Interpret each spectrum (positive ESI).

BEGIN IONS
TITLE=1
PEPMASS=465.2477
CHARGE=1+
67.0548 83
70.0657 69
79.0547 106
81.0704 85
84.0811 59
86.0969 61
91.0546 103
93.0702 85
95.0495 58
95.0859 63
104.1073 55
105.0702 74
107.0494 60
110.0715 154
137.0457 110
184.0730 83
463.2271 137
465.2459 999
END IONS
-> Fragments with one fitting formula: 110.0715 C5H8N3+, 107.0494 C7H7O+, 105.0702 C8H9+, 104.1073 C5H14NO+, 95.0859 C7H11+, 95.0495 C6H7O+, 93.0702 C7H9+, 91.0546 C7H7+, 86.0969 C5H12N+, 84.0811 C5H10N+, 81.0704 C6H9+, 79.0547 C6H7+, 70.0657 C4H8N+, 67.0548 C5H7+. Commonly read as 110.0715 (histidine immonium), 104.1073 (choline), 91.0546 (benzyl or tropylium), though other structures fit. RT 2.5 min.

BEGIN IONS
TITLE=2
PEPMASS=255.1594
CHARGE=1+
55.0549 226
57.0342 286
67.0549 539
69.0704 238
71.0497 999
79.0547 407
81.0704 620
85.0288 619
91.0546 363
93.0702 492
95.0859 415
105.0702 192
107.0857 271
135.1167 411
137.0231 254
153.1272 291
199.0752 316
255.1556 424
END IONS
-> Fragments with one fitting formula: 135.1167 C10H15+, 107.0857 C8H11+, 105.0702 C8H9+, 95.0859 C7H11+, 93.0702 C7H9+, 91.0546 C7H7+, 85.0288 C4H5O2+, 81.0704 C6H9+, 79.0547 C6H7+, 71.0497 C4H7O+, 69.0704 C5H9+, 67.0549 C5H7+, 57.0342 C3H5O+, 55.0549 C4H7+. Commonly read as 91.0546 (benzyl or tropylium), though other structures fit. RT 2.5 min.

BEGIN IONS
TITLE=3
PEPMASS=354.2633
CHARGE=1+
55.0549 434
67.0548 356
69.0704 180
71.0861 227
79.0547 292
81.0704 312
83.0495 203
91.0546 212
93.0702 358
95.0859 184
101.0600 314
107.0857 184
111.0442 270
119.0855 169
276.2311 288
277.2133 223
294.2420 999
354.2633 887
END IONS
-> Composition C20H36NO4+; not identified further. Confidence 1.00. RT 2.6 min.
Annotated peaks: 55.0549 C4H7+ | 67.0548 C5H7+ | 69.0704 C5H9+ | 71.0861 C5H11+ | 79.0547 C6H7+ | 81.0704 C6H9+ | 83.0495 C5H7O+ | 91.0546 C7H7+ | 93.0702 C7H9+ | 95.0859 C7H11+ | 101.0600 C5H9O2+ | 107.0857 C8H11+ | 111.0442 C6H7O2+ | 119.0855 C9H11+ | 354.2633 precursor

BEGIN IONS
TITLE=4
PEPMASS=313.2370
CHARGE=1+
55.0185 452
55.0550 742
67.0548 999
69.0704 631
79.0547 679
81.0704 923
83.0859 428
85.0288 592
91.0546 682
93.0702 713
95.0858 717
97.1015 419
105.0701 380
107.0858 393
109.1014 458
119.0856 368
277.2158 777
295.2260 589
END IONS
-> C18H33O4+; most likely C18H32O4 as [M+H]+. No structure assigned. Confidence 0.72. RT 2.6 min.
Annotated peaks: 55.0185 C3H3O+ | 55.0550 C4H7+ | 67.0548 C5H7+ | 69.0704 C5H9+ | 79.0547 C6H7+ | 81.0704 C6H9+ | 83.0859 C6H11+ | 85.0288 C4H5O2+ | 91.0546 C7H7+ | 93.0702 C7H9+ | 95.0858 C7H11+ | 97.1015 C7H13+ | 105.0701 C8H9+ | 107.0858 C8H11+ | 109.1014 C8H13+ | 119.0856 C9H11+ (C9H22O4 lost) | 277.2158 C18H29O2+ (2 H2O lost)

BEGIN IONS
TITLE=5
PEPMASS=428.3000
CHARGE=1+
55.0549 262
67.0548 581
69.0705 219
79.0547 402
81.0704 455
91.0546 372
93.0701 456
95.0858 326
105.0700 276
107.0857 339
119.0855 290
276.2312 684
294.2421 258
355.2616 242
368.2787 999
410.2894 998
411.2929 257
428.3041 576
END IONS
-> Composition C23H42NO6+; not identified further. Confidence 0.99. RT 2.7 min.
Annotated peaks: 55.0549 C4H7+ | 67.0548 C5H7+ | 69.0705 C5H9+ | 79.0547 C6H7+ | 81.0704 C6H9+ | 91.0546 C7H7+ | 93.0701 C7H9+ | 95.0858 C7H11+ | 105.0700 C8H9+ | 107.0857 C8H11+ | 119.0855 C9H11+ | 410.2894 C23H40NO5+ (H2O lost) | 428.3041 precursor

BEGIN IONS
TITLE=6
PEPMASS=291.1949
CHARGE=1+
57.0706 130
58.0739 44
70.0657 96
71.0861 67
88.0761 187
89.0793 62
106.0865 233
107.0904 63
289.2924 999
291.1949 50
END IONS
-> Composition C18H27O3+; not identified further. This scan alone may not settle the call. Some main peaks are unassigned, so the spectrum may be mixed. RT 2.7 min.

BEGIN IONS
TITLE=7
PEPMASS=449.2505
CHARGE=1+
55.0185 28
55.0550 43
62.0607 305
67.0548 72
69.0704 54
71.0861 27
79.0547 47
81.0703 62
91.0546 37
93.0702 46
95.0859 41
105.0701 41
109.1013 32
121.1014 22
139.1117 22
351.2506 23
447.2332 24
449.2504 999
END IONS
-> Fragments with one fitting formula: 121.1014 C9H13+, 109.1013 C8H13+, 105.0701 C8H9+, 95.0859 C7H11+, 93.0702 C7H9+, 91.0546 C7H7+, 81.0703 C6H9+, 79.0547 C6H7+, 71.0861 C5H11+, 69.0704 C5H9+, 67.0548 C5H7+, 62.0607 C2H8NO+, 55.0550 C4H7+, 55.0185 C3H3O+. RT 2.8 min.

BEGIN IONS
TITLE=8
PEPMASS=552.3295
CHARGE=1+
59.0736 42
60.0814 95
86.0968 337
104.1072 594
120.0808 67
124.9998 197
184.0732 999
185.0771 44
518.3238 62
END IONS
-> Tentatively the lipid LPC 18:2;O2 (C26H50NO9P, [M+H]+). Confidence 0.88. RT 2.8 min.
Annotated peaks: 60.0814 C3H10N+ | 86.0968 C5H12N+ | 104.1072 C5H14NO+ | 120.0808 C8H10N+ | 124.9998 C2H6O4P+ | 184.0732 C5H15NO4P+

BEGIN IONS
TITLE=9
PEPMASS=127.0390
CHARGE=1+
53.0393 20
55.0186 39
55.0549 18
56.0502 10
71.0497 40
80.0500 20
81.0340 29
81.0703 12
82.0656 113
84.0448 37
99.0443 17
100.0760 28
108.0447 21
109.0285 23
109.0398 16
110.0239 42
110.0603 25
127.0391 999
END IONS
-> Best ion formula, uncertain: C6H7O3+. RT 2.8 min.

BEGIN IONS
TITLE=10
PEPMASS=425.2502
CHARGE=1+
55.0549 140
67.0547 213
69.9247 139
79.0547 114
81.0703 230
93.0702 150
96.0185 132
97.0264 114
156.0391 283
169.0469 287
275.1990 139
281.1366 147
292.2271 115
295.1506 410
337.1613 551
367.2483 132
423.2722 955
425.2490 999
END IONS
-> Fragments with one fitting formula: 93.0702 C7H9+, 81.0703 C6H9+, 79.0547 C6H7+, 67.0547 C5H7+, 55.0549 C4H7+. RT 2.9 min.

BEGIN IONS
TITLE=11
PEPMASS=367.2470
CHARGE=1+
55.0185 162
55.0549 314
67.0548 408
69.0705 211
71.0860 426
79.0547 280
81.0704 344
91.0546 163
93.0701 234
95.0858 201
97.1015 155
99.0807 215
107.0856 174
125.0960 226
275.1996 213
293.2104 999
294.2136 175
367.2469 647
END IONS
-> Composition C21H35O5+; not identified further. Confidence 0.96. RT 2.9 min.
Annotated peaks: 55.0185 C3H3O+ | 55.0549 C4H7+ | 67.0548 C5H7+ | 69.0705 C5H9+ | 71.0860 C5H11+ | 79.0547 C6H7+ | 81.0704 C6H9+ | 91.0546 C7H7+ | 93.0701 C7H9+ | 95.0858 C7H11+ | 97.1015 C7H13+ | 99.0807 C6H11O+ | 107.0856 C8H11+ | 125.0960 C8H13O+ | 367.2469 precursor

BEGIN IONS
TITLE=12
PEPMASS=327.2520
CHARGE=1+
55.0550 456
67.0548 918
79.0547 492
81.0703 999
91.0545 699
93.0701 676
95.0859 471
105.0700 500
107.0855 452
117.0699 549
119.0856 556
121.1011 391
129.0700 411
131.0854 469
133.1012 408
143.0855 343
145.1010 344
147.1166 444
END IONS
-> C19H35O4+; most likely C19H34O4 as [M+H]+. No structure assigned. Likely class: Fatty Acyls. Confidence 0.78. RT 3.0 min.
Annotated peaks: 55.0550 C4H7+ | 67.0548 C5H7+ | 79.0547 C6H7+ | 81.0703 C6H9+ | 91.0545 C7H7+ | 93.0701 C7H9+ | 95.0859 C7H11+ | 105.0700 C8H9+ | 107.0855 C8H11+ | 117.0699 C9H9+ | 119.0856 C9H11+ | 121.1011 C9H13+ | 129.0700 C10H9+ (C9H26O4 lost) | 131.0854 C10H11+ (C9H24O4 lost) | 133.1012 C10H13+ (C9H22O4 lost) | 143.0855 C11H11+ (C8H24O4 lost) | 145.1010 C11H13+ (C8H22O4 lost) | 147.1166 C11H15+ (C8H20O4 lost)

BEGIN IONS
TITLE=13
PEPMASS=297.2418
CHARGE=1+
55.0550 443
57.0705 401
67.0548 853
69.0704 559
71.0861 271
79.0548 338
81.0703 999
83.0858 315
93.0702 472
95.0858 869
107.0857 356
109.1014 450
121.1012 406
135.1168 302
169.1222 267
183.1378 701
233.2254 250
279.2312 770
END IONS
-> Tentatively the lipid FA 18:1;O2 (C18H34O4, [M+H-H2O]+). Confidence 0.53. RT 3.1 min.
Annotated peaks: 55.0550 C4H7+ | 57.0705 C4H9+ | 67.0548 C5H7+ | 69.0704 C5H9+ | 71.0861 C5H11+ | 79.0548 C6H7+ | 81.0703 C6H9+ | 83.0858 C6H11+ | 93.0702 C7H9+ | 95.0858 C7H11+ | 107.0857 C8H11+ (C10H22O3 lost) | 109.1014 C8H13+ (C10H20O3 lost) | 121.1012 C9H13+ (C9H20O3 lost) | 135.1168 C10H15+ (C8H18O3 lost) | 169.1222 C10H17O2+ (C8H16O lost) | 183.1378 C11H19O2+ (C7H14O lost)

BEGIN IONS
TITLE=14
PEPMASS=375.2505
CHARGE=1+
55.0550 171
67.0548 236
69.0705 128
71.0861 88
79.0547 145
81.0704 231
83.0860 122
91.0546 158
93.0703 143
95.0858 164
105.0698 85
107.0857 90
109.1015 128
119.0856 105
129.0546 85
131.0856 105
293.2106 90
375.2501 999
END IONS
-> Tentatively the lipid FA 20:3;O2 methyl ester (C21H36O4, [M+Na]+). Confidence 0.51. RT 3.1 min.
Annotated peaks: 55.0550 C4H7+ | 67.0548 C5H7+ | 69.0705 C5H9+ | 71.0861 C5H11+ | 79.0547 C6H7+ | 81.0704 C6H9+ | 83.0860 C6H11+ | 91.0546 C7H7+ | 93.0703 C7H9+ | 95.0858 C7H11+ | 105.0698 C8H9+ | 107.0857 C8H11+ | 109.1015 C8H13+ | 119.0856 C9H11+ | 129.0546 C6H9O3+ | 131.0856 C10H11+ | 375.2501 precursor

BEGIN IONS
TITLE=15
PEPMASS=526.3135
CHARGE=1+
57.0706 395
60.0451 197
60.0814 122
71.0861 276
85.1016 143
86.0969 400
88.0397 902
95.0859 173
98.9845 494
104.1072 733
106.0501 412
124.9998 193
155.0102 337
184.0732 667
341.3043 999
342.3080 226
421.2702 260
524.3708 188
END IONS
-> Composition C24H49NO9P+; not identified further. Likely class: Glycerophospholipids. Confidence 1.00. RT 3.2 min.
Annotated peaks: 57.0706 C4H9+ | 60.0451 C2H6NO+ | 60.0814 C3H10N+ | 71.0861 C5H11+ | 85.1016 C6H13+ | 86.0969 C5H12N+ | 88.0397 C3H6NO2+ | 95.0859 C7H11+ | 98.9845 H4O4P+ | 104.1072 C5H14NO+ | 106.0501 C3H8NO3+ | 124.9998 C2H6O4P+ | 155.0102 C3H8O5P+ | 184.0732 C5H15NO4P+

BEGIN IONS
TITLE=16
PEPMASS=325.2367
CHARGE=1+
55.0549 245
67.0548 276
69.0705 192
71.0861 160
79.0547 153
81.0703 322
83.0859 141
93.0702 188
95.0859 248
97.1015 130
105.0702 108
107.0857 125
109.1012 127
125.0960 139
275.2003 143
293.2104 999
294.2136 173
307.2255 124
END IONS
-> Composition C19H33O4+; not identified further. Confidence 1.00. RT 3.2 min.
Annotated peaks: 55.0549 C4H7+ | 67.0548 C5H7+ | 69.0705 C5H9+ | 71.0861 C5H11+ | 79.0547 C6H7+ | 81.0703 C6H9+ | 83.0859 C6H11+ | 93.0702 C7H9+ | 95.0859 C7H11+ | 97.1015 C7H13+ | 105.0702 C8H9+ | 107.0857 C8H11+ | 109.1012 C8H13+ | 125.0960 C8H13O+ | 275.2003 C18H27O2+ (CH6O2 lost)

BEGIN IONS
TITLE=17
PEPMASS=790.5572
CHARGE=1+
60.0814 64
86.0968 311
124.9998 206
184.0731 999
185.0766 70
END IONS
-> Tentatively the lipid PC 34:2;O2 (C42H80NO10P, [M+H]+). Confidence 0.64. RT 3.3 min.
Annotated peaks: 60.0814 C3H10N+ | 86.0968 C5H12N+ | 124.9998 C2H6O4P+ | 184.0731 C5H15NO4P+

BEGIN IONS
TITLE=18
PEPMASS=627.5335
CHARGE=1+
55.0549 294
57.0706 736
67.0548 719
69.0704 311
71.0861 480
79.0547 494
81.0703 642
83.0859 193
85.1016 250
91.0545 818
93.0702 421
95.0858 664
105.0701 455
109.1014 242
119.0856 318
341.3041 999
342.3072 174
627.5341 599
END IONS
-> Best ion formula, uncertain: C41H71O4+. Confidence 0.51. RT 3.3 min.
Annotated peaks: 55.0549 C4H7+ | 57.0706 C4H9+ | 67.0548 C5H7+ | 69.0704 C5H9+ | 71.0861 C5H11+ | 79.0547 C6H7+ | 81.0703 C6H9+ | 83.0859 C6H11+ | 85.1016 C6H13+ | 91.0545 C7H7+ | 93.0702 C7H9+ | 95.0858 C7H11+ | 105.0701 C8H9+ | 109.1014 C8H13+ | 119.0856 C9H11+ | 627.5341 precursor

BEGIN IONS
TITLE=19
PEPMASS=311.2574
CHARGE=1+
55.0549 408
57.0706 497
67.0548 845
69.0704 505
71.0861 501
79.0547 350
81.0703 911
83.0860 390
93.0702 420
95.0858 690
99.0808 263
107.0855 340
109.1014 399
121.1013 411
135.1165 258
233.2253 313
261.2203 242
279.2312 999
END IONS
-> Composition C19H35O3+; not identified further. Confidence 1.00. RT 3.3 min.
Annotated peaks: 55.0549 C4H7+ | 57.0706 C4H9+ | 67.0548 C5H7+ | 69.0704 C5H9+ | 71.0861 C5H11+ | 79.0547 C6H7+ | 81.0703 C6H9+ | 83.0860 C6H11+ | 93.0702 C7H9+ | 95.0858 C7H11+ | 99.0808 C6H11O+ | 107.0855 C8H11+ | 109.1014 C8H13+ | 121.1013 C9H13+ (C10H22O3 lost) | 135.1165 C10H15+ (C9H20O3 lost)

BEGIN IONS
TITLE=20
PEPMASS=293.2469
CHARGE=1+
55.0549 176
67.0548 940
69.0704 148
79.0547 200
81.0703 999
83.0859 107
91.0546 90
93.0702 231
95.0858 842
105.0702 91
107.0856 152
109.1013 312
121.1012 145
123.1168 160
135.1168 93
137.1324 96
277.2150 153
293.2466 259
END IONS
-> Tentatively the lipid FA 18:3 methyl ester (C19H32O2, [M+H]+). Confidence 0.83. RT 3.3 min.
Annotated peaks: 55.0549 C4H7+ | 67.0548 C5H7+ | 69.0704 C5H9+ | 79.0547 C6H7+ | 81.0703 C6H9+ | 83.0859 C6H11+ | 91.0546 C7H7+ | 93.0702 C7H9+ | 95.0858 C7H11+ (C12H22O2 lost) | 105.0702 C8H9+ (C11H24O2 lost) | 107.0856 C8H11+ (C11H22O2 lost) | 109.1013 C8H13+ (C11H20O2 lost) | 121.1012 C9H13+ (C10H20O2 lost) | 123.1168 C9H15+ (C10H18O2 lost) | 135.1168 C10H15+ (C9H18O2 lost) | 137.1324 C10H17+ (C9H16O2 lost) | 293.2466 precursor

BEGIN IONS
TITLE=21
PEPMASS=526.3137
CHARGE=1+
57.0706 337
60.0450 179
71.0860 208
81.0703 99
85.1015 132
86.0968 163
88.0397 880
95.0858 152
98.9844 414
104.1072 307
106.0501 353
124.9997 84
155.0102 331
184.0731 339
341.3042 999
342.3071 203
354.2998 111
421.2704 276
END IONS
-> Composition C24H49NO9P+; not identified further. Likely class: Glycerophospholipids. Confidence 1.00. RT 3.3 min.
Annotated peaks: 57.0706 C4H9+ | 60.0450 C2H6NO+ | 71.0860 C5H11+ | 81.0703 C6H9+ | 85.1015 C6H13+ | 86.0968 C5H12N+ | 88.0397 C3H6NO2+ | 95.0858 C7H11+ | 98.9844 H4O4P+ | 104.1072 C5H14NO+ | 106.0501 C3H8NO3+ | 124.9997 C2H6O4P+ | 155.0102 C3H8O5P+ | 184.0731 C5H15NO4P+ | 354.2998 C21H40NO3+ (C3H9O6P lost)

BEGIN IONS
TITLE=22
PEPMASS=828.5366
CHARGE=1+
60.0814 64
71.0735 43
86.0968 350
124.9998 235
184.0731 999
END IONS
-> Best ion formula, uncertain: C44H79NO11P+. Likely class: Glycerophospholipids. Confidence 0.87. RT 3.3 min.
Annotated peaks: 60.0814 C3H10N+ | 86.0968 C5H12N+ | 124.9998 C2H6O4P+ | 184.0731 C5H15NO4P+

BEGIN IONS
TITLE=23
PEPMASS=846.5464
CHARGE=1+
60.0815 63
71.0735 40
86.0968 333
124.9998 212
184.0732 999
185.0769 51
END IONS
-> Tentatively the lipid PC 36:4;O4 (C44H80NO12P, [M+H]+). Confidence 0.51. RT 3.3 min.
Annotated peaks: 60.0815 C3H10N+ | 86.0968 C5H12N+ | 124.9998 C2H6O4P+ | 184.0732 C5H15NO4P+

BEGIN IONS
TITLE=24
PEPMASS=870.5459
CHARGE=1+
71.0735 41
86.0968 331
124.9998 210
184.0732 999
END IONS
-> Best ion formula, uncertain: C46H81NO12P+. Likely class: Glycerophospholipids. Confidence 0.76. RT 3.4 min.
Structure candidates, most likely first: 0.15 CCCCCC(O)C=CC1C(=O)CC(O)C1CCCCCCC(=O)OC(COC(=O)CCCCCCCCc1oc(CCC)c(C)c1C)COP(=O)(O)OCC[N+](C)(C)C as [M+H]+ | 0.08 CCCCCC(O)C=CC1C(=O)CC(O)C1CCCCCCC(=O)OCC(COP(=O)(O)OCC[N+](C)(C)C)OC(=O)CCCCCCCCc1oc(CCC)c(C)c1C as [M+H]+ | 0.03 CCC=CCC(C=CC1C2CC(OO2)C1CC=CCCCC(=O)OC(COC(=O)CCCCCCCC=CCCCCCCCC)COP(=O)([O-])OCC[N+](C)(C)C)OO as [M+H]+ | 0.74 other
Annotated peaks: 86.0968 C5H12N+ | 124.9998 C2H6O4P+ | 184.0732 C5H15NO4P+

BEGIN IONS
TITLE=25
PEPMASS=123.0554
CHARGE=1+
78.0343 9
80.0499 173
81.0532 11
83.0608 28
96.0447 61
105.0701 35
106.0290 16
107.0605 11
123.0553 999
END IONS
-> [M+H]+ of C6H6N2O; best candidate, uncertain: Nicotinamide, NC(=O)c1cccnc1. Likely class: Pyridines and derivatives. Confidence 0.58. RT 3.5 min.
Structure candidates for C6H6N2O [M+H]+, most likely first: 0.58 Nicotinamide, NC(=O)c1cccnc1 | 0.42 other
Annotated peaks: 78.0343 C5H4N+ (CH3NO lost) | 80.0499 C5H6N+ (HNCO lost) | 96.0447 C5H6NO+ (HCN lost) | 106.0290 C6H4NO+ (NH3 lost) | 123.0553 precursor

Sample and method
Species: Mus musculus
Instrument: Q Exactive Plus
Study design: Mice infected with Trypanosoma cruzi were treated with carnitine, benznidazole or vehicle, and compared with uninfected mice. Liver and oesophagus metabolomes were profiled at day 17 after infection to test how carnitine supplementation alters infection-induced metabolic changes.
Sample metadata: strain: C3H/HeJ; material: oesophagus; time: 17 days after infection; method: C8 column, positive mode, Q Exactive Plus; health: acute Chagas disease; treatment: infected, benznidazole
Project: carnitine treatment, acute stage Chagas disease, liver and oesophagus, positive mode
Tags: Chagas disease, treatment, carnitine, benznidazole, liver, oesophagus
